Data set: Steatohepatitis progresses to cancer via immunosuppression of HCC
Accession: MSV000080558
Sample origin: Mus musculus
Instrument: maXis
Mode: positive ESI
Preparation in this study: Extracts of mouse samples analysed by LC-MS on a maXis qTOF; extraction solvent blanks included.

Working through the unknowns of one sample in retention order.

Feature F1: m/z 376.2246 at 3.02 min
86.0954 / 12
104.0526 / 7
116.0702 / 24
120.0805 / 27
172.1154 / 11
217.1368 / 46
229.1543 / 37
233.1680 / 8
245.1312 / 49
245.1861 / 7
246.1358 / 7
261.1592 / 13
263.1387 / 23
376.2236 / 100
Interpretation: Ion C20H30N3O4+, likely [M+H]+ of C20H29N3O4; structure open. This scan alone may not settle the call.
Peak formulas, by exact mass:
- 86.0954 = C5H12N+
- 116.0702 = C5H10NO2+
- 120.0805 = C8H10N+
- 229.1543 = C11H21N2O3+
- 245.1861 = C12H25N2O3+
- 261.1592 = C15H21N2O2+
- 263.1387 = C14H19N2O3+
- 376.2236 = C20H30N3O4+ (precursor)
Chance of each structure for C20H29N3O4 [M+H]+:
- Phe-Pro-Ile, CCC(C)C(NC(=O)C1CCCN1C(=O)C(N)Cc1ccccc1)C(=O)O, p=0.10
- Leu-Pro-Phe, CC(C)CC(N)C(=O)N1CCCC1C(=O)NC(Cc1ccccc1)C(=O)O, p=0.05
- Ile-Phe-Pro, CCC(C)C(N)C(=O)NC(Cc1ccccc1)C(=O)N1CCCC1C(=O)O, p=0.04
- Leu-Phe-Pro, CC(C)CC(N)C(=O)NC(Cc1ccccc1)C(=O)N1CCCC1C(=O)O, p=0.04
- none of these, p=0.77

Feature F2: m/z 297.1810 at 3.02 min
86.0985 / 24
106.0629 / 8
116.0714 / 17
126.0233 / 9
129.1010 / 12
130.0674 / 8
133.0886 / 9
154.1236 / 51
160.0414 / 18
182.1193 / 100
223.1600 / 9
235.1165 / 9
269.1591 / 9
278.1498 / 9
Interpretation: Ion C15H25N2O4+, likely [M+H]+ of C15H24N2O4; structure open. This scan alone may not settle the call.
Peak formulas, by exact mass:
- 116.0714 = C5H10NO2+
- 129.1010 = C6H13N2O+
- 154.1236 = C9H16NO+
- 182.1193 = C10H16NO2+

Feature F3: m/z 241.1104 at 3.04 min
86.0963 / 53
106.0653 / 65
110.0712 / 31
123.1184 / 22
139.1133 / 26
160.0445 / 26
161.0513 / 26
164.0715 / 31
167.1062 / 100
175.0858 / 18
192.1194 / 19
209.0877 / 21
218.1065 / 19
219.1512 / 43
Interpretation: Low-mass fragments fit 139.1133 C9H15O+, 123.1184 C9H15+, 86.0963 C5H12N+. Formula: undetermined. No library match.

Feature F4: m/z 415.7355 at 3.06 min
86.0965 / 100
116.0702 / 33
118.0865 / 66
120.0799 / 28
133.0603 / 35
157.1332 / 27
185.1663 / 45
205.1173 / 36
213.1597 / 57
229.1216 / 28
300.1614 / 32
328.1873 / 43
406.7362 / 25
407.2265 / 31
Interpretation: Low-mass fragments fit 118.0865 C5H12NO2+, 116.0702 C5H10NO2+, 86.0965 C5H12N+. Formula: undetermined. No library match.

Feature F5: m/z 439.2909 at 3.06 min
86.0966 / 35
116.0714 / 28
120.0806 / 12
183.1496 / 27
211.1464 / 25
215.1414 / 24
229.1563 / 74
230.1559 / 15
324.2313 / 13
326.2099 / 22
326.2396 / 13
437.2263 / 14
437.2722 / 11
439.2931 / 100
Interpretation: Ion C22H39N4O5+, likely [M+H]+ of C22H38N4O5; structure open. Class: Polypeptides. This scan alone may not settle the call.
Peak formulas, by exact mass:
- 86.0966 = C5H12N+
- 116.0714 = C5H10NO2+
- 120.0806 = C8H10N+
- 183.1496 = C10H19N2O+
- 229.1563 = C11H21N2O3+
- 230.1559 = C15H20NO+
- 439.2931 = C22H39N4O5+ (precursor)
Chance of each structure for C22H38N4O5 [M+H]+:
- CCC(C)C(N)C(=O)N1CCCC1C(=O)NC(CC(C)C)C(=O)N1CCCC1C(=O)O (in silico), p=0.06
- CC(C)CC(N)C(=O)N1CCCC1C(=O)NC(CC(C)C)C(=O)N1CCCC1C(=O)O (in silico), p=0.06
- CCC(C)C(NC(=O)C1CCCN1C(=O)C(N)CC(C)C)C(=O)N1CCCC1C(=O)O (in silico), p=0.04
- none of these, p=0.84

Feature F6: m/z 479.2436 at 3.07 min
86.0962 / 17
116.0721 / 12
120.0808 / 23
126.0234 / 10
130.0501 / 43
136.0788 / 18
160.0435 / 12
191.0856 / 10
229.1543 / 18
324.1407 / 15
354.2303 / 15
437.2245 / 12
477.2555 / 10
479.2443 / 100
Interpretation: Low-mass fragments fit 116.0721 C5H10NO2+, 86.0962 C5H12N+. Formula: undetermined. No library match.

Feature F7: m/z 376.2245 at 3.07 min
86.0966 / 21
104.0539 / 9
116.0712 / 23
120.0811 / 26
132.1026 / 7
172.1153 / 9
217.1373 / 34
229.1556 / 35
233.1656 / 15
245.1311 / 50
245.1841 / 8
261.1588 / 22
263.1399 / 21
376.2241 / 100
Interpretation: Ion C20H30N3O4+, likely [M+H]+ of C20H29N3O4; structure open. This scan alone may not settle the call.
Peak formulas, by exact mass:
- 86.0966 = C5H12N+
- 116.0712 = C5H10NO2+
- 120.0811 = C8H10N+
- 132.1026 = C6H14NO2+
- 229.1556 = C11H21N2O3+
- 233.1656 = C14H21N2O+
- 245.1841 = C12H25N2O3+
- 261.1588 = C15H21N2O2+
- 263.1399 = C14H19N2O3+
- 376.2241 = C20H30N3O4+ (precursor)
Chance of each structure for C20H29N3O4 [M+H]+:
- Phe-Pro-Ile, CCC(C)C(NC(=O)C1CCCN1C(=O)C(N)Cc1ccccc1)C(=O)O, p=0.31
- none of these, p=0.69

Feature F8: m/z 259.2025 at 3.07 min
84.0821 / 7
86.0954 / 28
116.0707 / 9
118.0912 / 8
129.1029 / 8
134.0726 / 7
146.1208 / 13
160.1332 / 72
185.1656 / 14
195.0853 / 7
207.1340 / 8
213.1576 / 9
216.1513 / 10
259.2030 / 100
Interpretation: Ion C13H27N2O3+, likely [M+H]+ of C13H26N2O3; structure open. This scan alone may not settle the call.
Peak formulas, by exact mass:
- 84.0821 = C5H10N+
- 86.0954 = C5H12N+
- 116.0707 = C5H10NO2+
- 129.1029 = C6H13N2O+
- 160.1332 = C8H18NO2+ loss of C5H9NO
- 185.1656 = C10H21N2O+ loss of C3H6O2
- 259.2030 = C13H27N2O3+ (precursor)
